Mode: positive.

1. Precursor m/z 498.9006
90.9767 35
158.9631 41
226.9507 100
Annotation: Probably not a sample metabolite as such: salt cluster ion, C7H3O10F6Na6+. Estimated probability 0.96. tR 15.3 min.

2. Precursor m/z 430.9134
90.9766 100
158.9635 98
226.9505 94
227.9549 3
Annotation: Likely inorganic or metal-containing ion. Estimated probability 0.80. tR 15.8 min.

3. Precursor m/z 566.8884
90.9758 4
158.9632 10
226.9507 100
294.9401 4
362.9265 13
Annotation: Likely inorganic or metal-containing ion. Estimated probability 0.80. tR 15.8 min.

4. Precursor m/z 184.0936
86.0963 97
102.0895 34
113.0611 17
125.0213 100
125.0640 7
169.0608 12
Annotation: C7H15NNaO3+; most likely C7H15NO3 as [M+Na]+. No structure assigned. Class: Organonitrogen compounds. Another ion of the same compound would help confirm this. Estimated probability 0.76. tR 15.8 min.
Peaks:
86.0963 C5H12N+ (C2H3NaO3 lost)
125.0213 C4H6NaO3+ (C3H9N lost)

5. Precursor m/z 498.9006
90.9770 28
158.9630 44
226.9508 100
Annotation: Probably not a sample metabolite as such: salt cluster ion, C7H3O10F6Na6+. Estimated probability 0.96. tR 15.9 min.

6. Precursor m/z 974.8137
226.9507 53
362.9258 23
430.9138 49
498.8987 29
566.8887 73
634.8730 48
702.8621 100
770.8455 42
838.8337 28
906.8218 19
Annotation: Probably not a sample metabolite as such: salt cluster ion, C14H14O28Na15+. Estimated probability 0.73. tR 16.1 min.

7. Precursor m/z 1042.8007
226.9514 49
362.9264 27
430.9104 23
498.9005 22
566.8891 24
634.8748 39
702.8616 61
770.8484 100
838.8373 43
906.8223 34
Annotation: Probably not a sample metabolite as such: salt cluster ion, C15H13O28F3Na15+. Estimated probability 0.73. tR 16.2 min.

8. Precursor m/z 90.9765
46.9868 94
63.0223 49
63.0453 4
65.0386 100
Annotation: Likely inorganic or metal-containing ion. This scan alone may not settle the call. Estimated probability 0.70. tR 16.2 min.

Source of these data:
Species: Homo sapiens
Mass spectrometer: 6545 Q-TOF LC/MS
Dose: 12 uL injection
Project: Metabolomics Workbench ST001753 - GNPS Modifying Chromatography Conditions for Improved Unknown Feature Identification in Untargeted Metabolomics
